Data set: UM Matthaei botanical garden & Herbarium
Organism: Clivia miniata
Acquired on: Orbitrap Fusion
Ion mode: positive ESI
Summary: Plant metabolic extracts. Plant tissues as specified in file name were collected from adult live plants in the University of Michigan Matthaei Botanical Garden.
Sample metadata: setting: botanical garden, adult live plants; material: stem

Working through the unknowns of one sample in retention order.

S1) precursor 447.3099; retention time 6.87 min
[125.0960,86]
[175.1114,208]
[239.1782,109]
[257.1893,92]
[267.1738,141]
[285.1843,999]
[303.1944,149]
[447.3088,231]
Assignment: Ion C27H43O5+, likely [M+H]+ of C27H42O5; structure open.
Peak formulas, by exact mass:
447.3088 C27H43O5+ (precursor)
303.1944 C19H27O3+ loss of C8H16O2
285.1843 C19H25O2+ loss of C8H18O3
257.1893 C18H25O+ loss of C9H18O4
175.1114 C12H15O+
125.0960 C8H13O+

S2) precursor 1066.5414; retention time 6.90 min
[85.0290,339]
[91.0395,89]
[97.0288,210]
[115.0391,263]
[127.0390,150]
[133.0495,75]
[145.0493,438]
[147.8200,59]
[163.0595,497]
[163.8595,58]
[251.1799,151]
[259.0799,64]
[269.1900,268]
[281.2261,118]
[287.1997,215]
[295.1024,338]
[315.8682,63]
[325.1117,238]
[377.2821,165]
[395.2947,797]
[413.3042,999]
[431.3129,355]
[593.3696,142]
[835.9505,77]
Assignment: Tentatively Terrestrosin D, CC1CCC2(OC1)OC1CC3C4CCC5CC(OC6OC(CO)C(OC7OC(CO)C(O)C(OC8OCC(O)C(O)C8O)C7OC7OC(CO)C(O)C(O)C7O)C(O)C6O)CCC5(C)C4CC(=O)C3(C)C1C2C or a related isomer (C50H80O23, [M+NH4]+). Likely class: Steroids and steroid derivatives.
Peak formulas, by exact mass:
593.3696 C33H53O9+
413.3042 C27H41O3+
395.2947 C27H39O2+
325.1117 C12H21O10+
295.1024 C11H19O9+
287.1997 C19H27O2+
281.2261 C21H29+
269.1900 C19H25O+
251.1799 C19H23+
163.0595 C6H11O5+
145.0493 C6H9O4+
133.0495 C5H9O4+
127.0390 C6H7O3+
115.0391 C5H7O3+
97.0288 C5H5O2+
91.0395 C3H7O3+
85.0290 C4H5O2+

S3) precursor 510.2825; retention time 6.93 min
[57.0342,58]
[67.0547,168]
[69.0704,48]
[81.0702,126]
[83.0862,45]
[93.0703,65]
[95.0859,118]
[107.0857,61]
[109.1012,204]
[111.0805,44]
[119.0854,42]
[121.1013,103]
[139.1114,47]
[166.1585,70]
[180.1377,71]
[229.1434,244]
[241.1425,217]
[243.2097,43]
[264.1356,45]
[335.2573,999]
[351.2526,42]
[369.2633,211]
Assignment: Best ion formula, uncertain: C23H45NO9P+. This ion alone may not settle the call.
Peak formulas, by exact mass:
369.2633 C21H37O5+ loss of C2H8NO4P
351.2526 C21H35O4+ loss of C2H10NO5P
335.2573 C21H35O3+ loss of C2H10NO6P
264.1356 C11H23NO4P+
243.2097 C18H27+
241.1425 C13H21O4+
229.1434 C12H21O4+
180.1377 C11H18NO+
166.1585 C11H20N+
139.1114 C9H15O+
121.1013 C9H13+
119.0854 C9H11+
111.0805 C7H11O+
109.1012 C8H13+
107.0857 C8H11+
95.0859 C7H11+
93.0703 C7H9+
83.0862 C6H11+
81.0702 C6H9+
69.0704 C5H9+
67.0547 C5H7+
57.0342 C3H5O+

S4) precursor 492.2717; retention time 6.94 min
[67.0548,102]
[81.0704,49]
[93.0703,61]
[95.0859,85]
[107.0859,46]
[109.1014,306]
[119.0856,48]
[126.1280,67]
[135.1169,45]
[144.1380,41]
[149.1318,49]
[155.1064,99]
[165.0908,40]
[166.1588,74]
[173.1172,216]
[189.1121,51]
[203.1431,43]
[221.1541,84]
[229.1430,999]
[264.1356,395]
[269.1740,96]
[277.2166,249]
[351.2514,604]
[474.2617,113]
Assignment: A weak lead: LPE 18:3;O, C23H42NO8P, [M+H]+. This scan alone may not settle the call.
Peak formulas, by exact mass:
474.2617 C23H41NO7P+ loss of H2O
277.2166 C18H29O2+
269.1740 C15H25O4+
264.1356 C11H23NO4P+
229.1430 C12H21O4+
221.1541 C14H21O2+
203.1431 C14H19O+
189.1121 C9H17O4+
173.1172 C9H17O3+
166.1588 C11H20N+
165.0908 C10H13O2+
155.1064 C9H15O2+
149.1318 C11H17+
144.1380 C8H18NO+
135.1169 C10H15+
126.1280 C8H16N+
119.0856 C9H11+
109.1014 C8H13+
107.0859 C8H11+
95.0859 C7H11+
93.0703 C7H9+
81.0704 C6H9+
67.0548 C5H7+

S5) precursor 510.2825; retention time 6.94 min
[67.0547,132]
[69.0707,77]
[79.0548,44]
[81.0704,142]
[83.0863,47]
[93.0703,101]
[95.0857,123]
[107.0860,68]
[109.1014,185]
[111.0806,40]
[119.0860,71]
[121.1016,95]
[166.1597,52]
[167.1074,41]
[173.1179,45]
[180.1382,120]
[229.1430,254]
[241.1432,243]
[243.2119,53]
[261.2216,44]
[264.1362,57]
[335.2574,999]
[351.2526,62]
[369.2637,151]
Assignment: Tentative formulas, best first: C23H45NO9P+ (100% of fragment height); C30H40NO6+ (100% of fragment height). Top candidate: [M+H]+ of C23H44NO9P. Under C23H45NO9P+: main product ions: 369.2637 C21H37O5+, 351.2526 C21H35O4+, 335.2574 C21H35O3+, 264.1362 C11H23NO4P+, 261.2216 C18H29O+, 243.2119 C18H27+, 241.1432 C13H21O4+, 229.1430 C12H21O4+, 180.1382 C11H18NO+, 173.1179 C9H17O3+, 167.1074 C10H15O2+, 166.1597 C11H20N+, 121.1016 C9H13+, 119.0860 C9H11+, 111.0806 C7H11O+, 109.1014 C8H13+, 107.0860 C8H11+, 95.0857 C7H11+, 93.0703 C7H9+, 83.0863 C6H11+, 81.0704 C6H9+, 79.0548 C6H7+, 69.0707 C5H9+, 67.0547 C5H7+. Losses from the precursor: C2H8NO4P to 369.2637.

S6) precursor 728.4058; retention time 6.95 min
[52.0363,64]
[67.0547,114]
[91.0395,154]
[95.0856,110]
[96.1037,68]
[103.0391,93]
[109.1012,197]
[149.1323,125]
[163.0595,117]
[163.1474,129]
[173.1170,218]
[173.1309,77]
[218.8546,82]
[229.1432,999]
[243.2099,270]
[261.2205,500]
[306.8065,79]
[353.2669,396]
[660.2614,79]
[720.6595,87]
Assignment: By mass alone: 149.1323 C11H17+, 109.1012 C8H13+, 103.0391 C4H7O3+, 95.0856 C7H11+, 91.0395 C3H7O3+, 67.0547 C5H7+.

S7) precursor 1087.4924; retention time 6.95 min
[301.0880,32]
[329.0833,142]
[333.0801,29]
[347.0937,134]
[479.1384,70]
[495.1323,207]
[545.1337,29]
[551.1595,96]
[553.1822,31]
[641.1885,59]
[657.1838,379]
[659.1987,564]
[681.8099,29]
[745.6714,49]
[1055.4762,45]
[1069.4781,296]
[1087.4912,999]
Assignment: Ion C50H80NaO24+, likely [M+Na]+ of C50H80O24; structure open. Likely class: Steroids and steroid derivatives.
Peak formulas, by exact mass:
1087.4912 C50H80NaO24+ (precursor)
1069.4781 C50H78NaO23+ loss of H2O
659.1987 C23H40NaO20+
657.1838 C23H38NaO20+
641.1885 C23H38NaO19+
495.1323 C17H28NaO15+
347.0937 C12H20NaO10+
333.0801 C11H18NaO10+
329.0833 C12H18NaO9+

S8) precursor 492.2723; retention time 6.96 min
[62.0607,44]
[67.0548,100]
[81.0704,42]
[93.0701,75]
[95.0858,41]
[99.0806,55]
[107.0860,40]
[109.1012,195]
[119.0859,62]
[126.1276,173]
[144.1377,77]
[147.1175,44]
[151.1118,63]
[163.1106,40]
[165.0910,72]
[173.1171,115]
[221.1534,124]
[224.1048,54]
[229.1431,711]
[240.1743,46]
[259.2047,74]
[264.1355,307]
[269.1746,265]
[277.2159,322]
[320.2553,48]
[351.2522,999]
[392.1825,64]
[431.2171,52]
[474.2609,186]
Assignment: A weak lead: LPE 18:3;O, C23H42NO8P, [M+H]+. This scan alone may not settle the call.
Peak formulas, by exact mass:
474.2609 C23H41NO7P+ loss of H2O
392.1825 C17H31NO7P+ loss of C6H12O
351.2522 C21H35O4+ loss of C2H8NO4P
277.2159 C18H29O2+
269.1746 C15H25O4+
264.1355 C11H23NO4P+
259.2047 C18H27O+
240.1743 C17H22N+
229.1431 C12H21O4+
224.1048 C8H19NO4P+
221.1534 C14H21O2+
173.1171 C9H17O3+
165.0910 C10H13O2+
151.1118 C10H15O+
147.1175 C11H15+
144.1377 C8H18NO+
126.1276 C8H16N+
119.0859 C9H11+
109.1012 C8H13+
107.0860 C8H11+
99.0806 C6H11O+
95.0858 C7H11+
93.0701 C7H9+
81.0704 C6H9+
67.0548 C5H7+
62.0607 C2H8NO+

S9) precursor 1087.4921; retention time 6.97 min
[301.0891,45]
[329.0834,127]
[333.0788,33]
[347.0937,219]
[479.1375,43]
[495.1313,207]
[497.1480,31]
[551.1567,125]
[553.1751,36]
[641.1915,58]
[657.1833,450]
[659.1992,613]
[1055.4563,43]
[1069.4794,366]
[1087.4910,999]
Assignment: Ion C50H80NaO24+, likely [M+Na]+ of C50H80O24; structure open. Likely class: Steroids and steroid derivatives.
Peak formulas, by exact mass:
1087.4910 C50H80NaO24+ (precursor)
1069.4794 C50H78NaO23+ loss of H2O
659.1992 C23H40NaO20+
657.1833 C23H38NaO20+
347.0937 C12H20NaO10+
333.0788 C11H18NaO10+
329.0834 C12H18NaO9+
301.0891 C11H18NaO8+

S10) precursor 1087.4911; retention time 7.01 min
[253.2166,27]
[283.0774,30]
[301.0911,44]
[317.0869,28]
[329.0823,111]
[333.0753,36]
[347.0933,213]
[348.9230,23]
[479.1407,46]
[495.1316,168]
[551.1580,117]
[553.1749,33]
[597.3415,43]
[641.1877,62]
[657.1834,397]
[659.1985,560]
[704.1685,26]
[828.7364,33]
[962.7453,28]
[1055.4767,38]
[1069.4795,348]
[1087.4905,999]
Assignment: Ion C50H80NaO24+, likely [M+Na]+ of C50H80O24; structure open. Likely class: Steroids and steroid derivatives.
Peak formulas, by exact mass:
1087.4905 C50H80NaO24+ (precursor)
1069.4795 C50H78NaO23+ loss of H2O
659.1985 C23H40NaO20+
657.1834 C23H38NaO20+
641.1877 C23H38NaO19+
347.0933 C21H15O5+
329.0823 C21H13O4+
317.0869 C13H17O9+
253.2166 C16H29O2+

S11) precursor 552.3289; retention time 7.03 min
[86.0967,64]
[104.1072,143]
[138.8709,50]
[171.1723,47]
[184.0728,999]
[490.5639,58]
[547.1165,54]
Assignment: A weak lead: LPC 18:2;O2, C26H50NO9P, [M+H]+.
Peak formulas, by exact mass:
184.0728 C5H15NO4P+
104.1072 C5H14NO+
86.0967 C5H12N+

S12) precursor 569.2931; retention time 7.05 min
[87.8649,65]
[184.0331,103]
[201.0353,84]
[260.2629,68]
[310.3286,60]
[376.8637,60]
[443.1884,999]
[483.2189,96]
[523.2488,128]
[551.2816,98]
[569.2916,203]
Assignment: Best ion formula, uncertain: C29H45O11+. This scan alone may not settle the call.

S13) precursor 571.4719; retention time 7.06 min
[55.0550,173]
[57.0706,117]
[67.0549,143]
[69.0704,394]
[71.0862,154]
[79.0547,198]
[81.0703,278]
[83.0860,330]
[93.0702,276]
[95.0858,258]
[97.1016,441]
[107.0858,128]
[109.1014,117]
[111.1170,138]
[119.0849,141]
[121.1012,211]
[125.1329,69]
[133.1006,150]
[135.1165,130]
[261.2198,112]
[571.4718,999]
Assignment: Best ion formula, uncertain: C37H63O4+.
Peak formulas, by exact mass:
571.4718 C37H63O4+ (precursor)
135.1165 C10H15+
133.1006 C10H13+
125.1329 C9H17+
121.1012 C9H13+
119.0849 C9H11+
111.1170 C8H15+
109.1014 C8H13+
107.0858 C8H11+
97.1016 C7H13+
95.0858 C7H11+
93.0702 C7H9+
83.0860 C6H11+
81.0703 C6H9+
79.0547 C6H7+
71.0862 C5H11+
69.0704 C5H9+
67.0549 C5H7+
57.0706 C4H9+
55.0550 C4H7+

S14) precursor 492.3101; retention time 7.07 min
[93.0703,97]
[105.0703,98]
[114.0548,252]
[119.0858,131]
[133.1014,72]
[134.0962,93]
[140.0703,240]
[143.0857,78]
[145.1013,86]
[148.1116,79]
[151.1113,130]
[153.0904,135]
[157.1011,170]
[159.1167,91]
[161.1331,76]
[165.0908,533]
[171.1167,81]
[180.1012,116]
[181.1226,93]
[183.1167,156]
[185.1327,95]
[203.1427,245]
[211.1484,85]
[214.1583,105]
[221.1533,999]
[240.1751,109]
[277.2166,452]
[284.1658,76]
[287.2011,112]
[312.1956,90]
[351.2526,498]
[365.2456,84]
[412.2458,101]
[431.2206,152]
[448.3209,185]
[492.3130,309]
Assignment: Tentative formulas, best first: C31H42NO4+ (92% of fragment height). Top candidate: [M+H]+ of C31H41NO4. Under C31H42NO4+: fragments: 448.3209 C30H42NO2+, 351.2526 C21H35O4+, 312.1956 C20H26NO2+, 287.2011 C19H27O2+, 284.1658 C18H22NO2+, 277.2166 C18H29O2+, 240.1751 C17H22N+, 221.1533 C14H21O2+, 214.1583 C15H20N+, 211.1484 C16H19+, 203.1427 C14H19O+, 185.1327 C14H17+, 183.1167 C14H15+, 181.1226 C11H17O2+, 180.1012 C10H14NO2+, 171.1167 C13H15+, 165.0908 C10H13O2+, 161.1331 C12H17+, 159.1167 C12H15+, 157.1011 C12H13+, 153.0904 C9H13O2+, 151.1113 C10H15O+, 148.1116 C10H14N+, 145.1013 C11H13+, 143.0857 C11H11+, 140.0703 C7H10NO2+, 134.0962 C9H12N+, 133.1014 C10H13+, 119.0858 C9H11+, 114.0548 C5H8NO2+, 105.0703 C8H9+, 93.0703 C7H9+. Losses from the precursor: CO2 to 448.3209.

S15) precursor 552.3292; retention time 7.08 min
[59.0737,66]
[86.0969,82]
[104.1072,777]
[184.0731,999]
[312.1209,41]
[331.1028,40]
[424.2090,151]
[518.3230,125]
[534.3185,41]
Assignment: A weak lead: LPC 18:2;O2, C26H50NO9P, [M+H]+.
Peak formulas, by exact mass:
534.3185 C26H49NO8P+ loss of H2O
424.2090 C18H35NO8P+ loss of C8H16O
312.1209 C11H23NO7P+
184.0731 C5H15NO4P+
104.1072 C5H14NO+
86.0969 C5H12N+

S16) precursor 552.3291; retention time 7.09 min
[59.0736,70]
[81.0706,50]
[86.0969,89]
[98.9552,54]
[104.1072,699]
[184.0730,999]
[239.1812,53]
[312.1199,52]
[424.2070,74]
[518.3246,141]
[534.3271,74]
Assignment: A weak lead: LPC 18:2;O2, C26H50NO9P, [M+H]+.
Peak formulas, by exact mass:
312.1199 C11H23NO7P+
184.0730 C5H15NO4P+
104.1072 C5H14NO+
86.0969 C5H12N+
81.0706 C6H9+
